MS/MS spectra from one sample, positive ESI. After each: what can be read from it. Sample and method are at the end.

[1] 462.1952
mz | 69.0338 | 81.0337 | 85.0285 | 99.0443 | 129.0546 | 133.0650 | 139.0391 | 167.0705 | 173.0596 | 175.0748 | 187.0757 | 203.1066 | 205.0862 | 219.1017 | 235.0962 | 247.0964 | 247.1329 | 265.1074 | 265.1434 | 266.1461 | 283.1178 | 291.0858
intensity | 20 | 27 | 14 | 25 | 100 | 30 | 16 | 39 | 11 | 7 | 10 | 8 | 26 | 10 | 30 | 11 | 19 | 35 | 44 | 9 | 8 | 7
Ion C20H32NO11+, likely [M+NH4]+ of C20H28O11; structure open. (p = 0.79). RT 1.5 min.
Peak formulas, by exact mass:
- 69.0338: C4H5O+
- 81.0337: C5H5O+
- 85.0285: C4H5O2+
- 99.0443: C5H7O2+
- 129.0546: C6H9O3+
- 133.0650: C9H9O+
- 139.0391: C7H7O3+
- 167.0705: C9H11O3+
- 173.0596: C11H9O2+
- 175.0748: C11H11O2+
- 187.0757: C12H11O2+
- 203.1066: C13H15O2+
- 205.0862: C12H13O3+
- 219.1017: C13H15O3+
- 235.0962: C13H15O4+
- 247.0964: C14H15O4+
- 247.1329: C15H19O3+
- 265.1074: C14H17O5+
- 265.1434: C15H21O4+
- 283.1178: C14H19O6+

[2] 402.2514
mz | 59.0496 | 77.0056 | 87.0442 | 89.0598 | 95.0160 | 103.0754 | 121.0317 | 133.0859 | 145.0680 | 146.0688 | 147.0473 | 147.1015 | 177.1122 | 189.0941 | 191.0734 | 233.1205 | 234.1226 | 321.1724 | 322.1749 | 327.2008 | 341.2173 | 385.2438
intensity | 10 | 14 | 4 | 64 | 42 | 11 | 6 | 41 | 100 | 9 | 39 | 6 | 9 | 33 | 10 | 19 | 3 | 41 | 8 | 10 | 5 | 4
Low-mass fragments fit 89.0598 C4H9O2+, 59.0496 C3H7O+. RT 1.9 min.

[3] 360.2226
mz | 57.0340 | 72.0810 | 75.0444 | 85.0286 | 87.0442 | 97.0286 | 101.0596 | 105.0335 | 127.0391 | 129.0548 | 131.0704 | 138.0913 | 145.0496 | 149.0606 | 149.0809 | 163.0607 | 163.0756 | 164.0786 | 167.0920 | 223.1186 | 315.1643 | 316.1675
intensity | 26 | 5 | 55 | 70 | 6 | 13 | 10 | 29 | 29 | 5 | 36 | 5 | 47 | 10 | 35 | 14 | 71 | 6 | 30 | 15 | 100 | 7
Neutral losses: C2H7N to 315.1643. Low-mass fragments fit 87.0442 C4H7O2+, 85.0286 C4H5O2+, 75.0444 C3H7O2+, 57.0340 C3H5O+. RT 0.4 min.

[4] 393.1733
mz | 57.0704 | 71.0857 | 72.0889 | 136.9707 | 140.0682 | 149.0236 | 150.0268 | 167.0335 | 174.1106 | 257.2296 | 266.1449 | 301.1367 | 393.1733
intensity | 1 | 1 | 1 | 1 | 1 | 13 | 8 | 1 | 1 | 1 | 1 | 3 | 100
Low-mass fragments fit 71.0857 C5H11+, 57.0704 C4H9+. RT 0.9 min.

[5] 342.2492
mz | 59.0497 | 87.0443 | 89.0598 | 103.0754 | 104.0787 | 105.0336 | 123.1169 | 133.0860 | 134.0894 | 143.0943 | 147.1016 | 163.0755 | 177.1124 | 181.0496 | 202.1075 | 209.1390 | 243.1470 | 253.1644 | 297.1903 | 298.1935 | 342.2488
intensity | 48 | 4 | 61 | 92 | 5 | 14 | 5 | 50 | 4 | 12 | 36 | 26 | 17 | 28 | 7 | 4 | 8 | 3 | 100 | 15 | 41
Ion formula probably C15H36NO7+. The call may need more than this one scan. (p = 0.68). RT 1.8 min.
Peak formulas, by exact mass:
- 59.0497: C3H7O+
- 87.0443: C4H7O2+
- 89.0598: C4H9O2+
- 103.0754: C5H11O2+
- 105.0336: C7H5O+
- 123.1169: C9H15+
- 133.0860: C6H13O3+
- 147.1016: C7H15O3+
- 163.0755: C10H11O2+
- 177.1124: C8H17O4+
- 297.1903: C13H29O7+ (loss of C2H7N)
- 342.2488: C15H36NO7+ (precursor)
Candidates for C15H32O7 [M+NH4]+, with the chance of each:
- 0.07 CCOCCOCCOCCOCCOCCOCCOC
- 0.05 COCCOCCCOCCOCCOCCOCCOC (in silico)
- 0.88 other

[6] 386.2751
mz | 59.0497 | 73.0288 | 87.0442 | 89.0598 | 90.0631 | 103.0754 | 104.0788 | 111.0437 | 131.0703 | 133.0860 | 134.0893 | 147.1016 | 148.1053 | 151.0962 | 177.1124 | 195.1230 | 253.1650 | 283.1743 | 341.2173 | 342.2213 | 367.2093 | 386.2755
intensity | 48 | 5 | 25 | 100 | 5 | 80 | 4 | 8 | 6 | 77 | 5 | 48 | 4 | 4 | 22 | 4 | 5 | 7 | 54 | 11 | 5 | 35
Ion formula probably C17H40NO8+. (p = 0.59). RT 2.0 min.
Peak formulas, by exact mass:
- 59.0497: C3H7O+
- 73.0288: C3H5O2+
- 87.0442: C4H7O2+
- 89.0598: C4H9O2+
- 103.0754: C5H11O2+
- 111.0437: C6H7O2+
- 131.0703: C6H11O3+
- 133.0860: C6H13O3+
- 147.1016: C7H15O3+
- 177.1124: C8H17O4+
- 195.1230: C8H19O5+
- 253.1650: C11H25O6+
- 283.1743: C12H27O7+
- 341.2173: C15H33O8+ (loss of C2H7N)
- 386.2755: C17H40NO8+ (precursor)

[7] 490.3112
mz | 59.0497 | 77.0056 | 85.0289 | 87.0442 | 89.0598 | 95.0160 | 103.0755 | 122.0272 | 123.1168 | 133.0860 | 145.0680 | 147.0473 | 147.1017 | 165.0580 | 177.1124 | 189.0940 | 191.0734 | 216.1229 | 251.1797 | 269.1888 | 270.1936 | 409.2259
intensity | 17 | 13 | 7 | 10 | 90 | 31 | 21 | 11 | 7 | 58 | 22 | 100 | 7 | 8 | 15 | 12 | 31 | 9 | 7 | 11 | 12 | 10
Low-mass fragments fit 123.1168 C9H15+, 89.0598 C4H9O2+, 87.0442 C4H7O2+, 85.0289 C4H5O2+, 59.0497 C3H7O+. RT 2.1 min.

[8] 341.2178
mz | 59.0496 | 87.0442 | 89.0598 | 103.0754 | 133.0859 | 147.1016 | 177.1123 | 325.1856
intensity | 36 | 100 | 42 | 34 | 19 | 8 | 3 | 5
Tentatively COCCOCCOCCOCCOCCOCCOCCO (C15H32O8, [M+H]+). Class: Organooxygen compounds. (p = 0.63). RT 2.0 min.
Peak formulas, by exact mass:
- 59.0496: C3H7O+
- 87.0442: C4H7O2+
- 89.0598: C4H9O2+
- 103.0754: C5H11O2+
- 133.0859: C6H13O3+
- 147.1016: C7H15O3+
- 325.1856: C14H29O8+ (loss of CH4)
Candidates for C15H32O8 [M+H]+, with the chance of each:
- 0.63 COCCOCCOCCOCCOCCOCCOCCO
- 0.37 other

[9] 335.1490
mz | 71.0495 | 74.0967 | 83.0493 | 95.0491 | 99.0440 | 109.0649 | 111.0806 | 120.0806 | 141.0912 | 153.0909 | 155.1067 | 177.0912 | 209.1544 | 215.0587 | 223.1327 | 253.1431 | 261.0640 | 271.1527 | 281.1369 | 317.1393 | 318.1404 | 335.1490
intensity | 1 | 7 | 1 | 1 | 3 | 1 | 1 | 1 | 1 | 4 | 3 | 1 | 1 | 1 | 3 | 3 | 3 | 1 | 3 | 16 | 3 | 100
Neutral losses: H2O to 317.1393. Low-mass fragments fit 120.0806 C8H10N+, 74.0967 C4H12N+. RT 1.8 min.

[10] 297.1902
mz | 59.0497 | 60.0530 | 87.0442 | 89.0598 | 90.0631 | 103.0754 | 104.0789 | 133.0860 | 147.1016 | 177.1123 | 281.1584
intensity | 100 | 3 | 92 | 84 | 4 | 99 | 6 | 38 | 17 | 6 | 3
Tentatively hexaethylene glycol monomethyl ether, COCCOCCOCCOCCOCCOCCO (C13H28O7, [M+H]+). Class: Organooxygen compounds. (p = 0.69). RT 1.8 min.
Peak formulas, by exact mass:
- 59.0497: C3H7O+
- 87.0442: C4H7O2+
- 89.0598: C4H9O2+
- 103.0754: C5H11O2+
- 133.0860: C6H13O3+
- 147.1016: C7H15O3+
- 177.1123: C8H17O4+
Candidates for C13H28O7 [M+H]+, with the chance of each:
- 0.69 hexaethylene glycol monomethyl ether, COCCOCCOCCOCCOCCOCCO
- 0.31 other

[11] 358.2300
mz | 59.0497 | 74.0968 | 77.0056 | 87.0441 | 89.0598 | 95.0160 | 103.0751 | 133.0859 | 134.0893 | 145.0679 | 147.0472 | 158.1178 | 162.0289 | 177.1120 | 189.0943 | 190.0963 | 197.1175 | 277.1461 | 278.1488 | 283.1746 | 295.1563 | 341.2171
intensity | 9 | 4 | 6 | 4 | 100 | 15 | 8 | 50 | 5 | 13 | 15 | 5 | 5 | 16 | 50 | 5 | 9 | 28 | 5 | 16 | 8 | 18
Low-mass fragments fit 89.0598 C4H9O2+, 59.0497 C3H7O+. RT 1.9 min.

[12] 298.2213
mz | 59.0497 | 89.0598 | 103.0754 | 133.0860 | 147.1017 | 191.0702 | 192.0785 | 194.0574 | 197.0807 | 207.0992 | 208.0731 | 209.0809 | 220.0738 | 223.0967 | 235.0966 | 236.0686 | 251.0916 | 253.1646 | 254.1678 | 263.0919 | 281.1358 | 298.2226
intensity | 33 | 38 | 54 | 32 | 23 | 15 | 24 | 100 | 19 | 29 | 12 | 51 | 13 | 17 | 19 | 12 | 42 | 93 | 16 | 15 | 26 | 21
Ion C13H32NO6+, likely [M+NH4]+ of C13H28O6; structure open. Much of the strong signal is not assigned to this ion. RT 1.7 min.

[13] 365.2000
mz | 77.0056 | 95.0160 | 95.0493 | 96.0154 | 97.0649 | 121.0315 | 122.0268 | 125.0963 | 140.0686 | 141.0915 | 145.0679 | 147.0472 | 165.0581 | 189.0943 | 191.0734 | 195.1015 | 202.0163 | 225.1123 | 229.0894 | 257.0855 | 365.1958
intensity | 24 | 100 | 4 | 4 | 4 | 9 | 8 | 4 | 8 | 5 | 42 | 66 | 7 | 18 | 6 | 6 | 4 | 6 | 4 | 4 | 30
Formula candidates: C18H29N4O2S+ (score 0.09, explains 90%). RT 2.0 min.

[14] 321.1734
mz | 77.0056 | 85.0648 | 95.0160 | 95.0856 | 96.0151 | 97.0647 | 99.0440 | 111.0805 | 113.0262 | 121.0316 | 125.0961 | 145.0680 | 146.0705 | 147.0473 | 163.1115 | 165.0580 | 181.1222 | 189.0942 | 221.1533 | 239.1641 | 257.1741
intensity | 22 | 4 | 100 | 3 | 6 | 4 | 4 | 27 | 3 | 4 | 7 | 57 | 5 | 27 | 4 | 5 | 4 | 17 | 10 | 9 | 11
Formula candidates: C15H29O5S+ (score 0.58, explains 91%). Top candidate: [M+H]+ of C15H28O5S. Under C15H29O5S+: fragments: 257.1741 C14H25O4+, 239.1641 C14H23O3+, 221.1533 C14H21O2+, 189.0942 C9H17O2S+, 165.0580 C6H13O3S+, 147.0473 C6H11O2S+, 145.0680 C7H13OS+, 125.0961 C8H13O+, 121.0316 C4H9O2S+, 111.0805 C7H11O+, 95.0160 C2H7O2S+, 77.0056 C2H5OS+. RT 1.9 min.

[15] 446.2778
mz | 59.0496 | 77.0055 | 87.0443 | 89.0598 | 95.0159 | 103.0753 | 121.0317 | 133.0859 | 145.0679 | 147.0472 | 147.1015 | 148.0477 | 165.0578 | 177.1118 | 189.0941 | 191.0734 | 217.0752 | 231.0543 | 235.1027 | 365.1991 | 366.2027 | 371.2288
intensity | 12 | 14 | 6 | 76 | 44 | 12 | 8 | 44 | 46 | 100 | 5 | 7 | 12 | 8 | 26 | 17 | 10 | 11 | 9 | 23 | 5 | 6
Low-mass fragments fit 89.0598 C4H9O2+, 87.0443 C4H7O2+, 59.0496 C3H7O+. RT 2.0 min.

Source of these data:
Source: Homo sapiens
MS platform: Q Exactive
Extract: ethanol-water (9:1)
Method: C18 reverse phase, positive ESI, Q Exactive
Material: feces
Time: day 7
MassIVE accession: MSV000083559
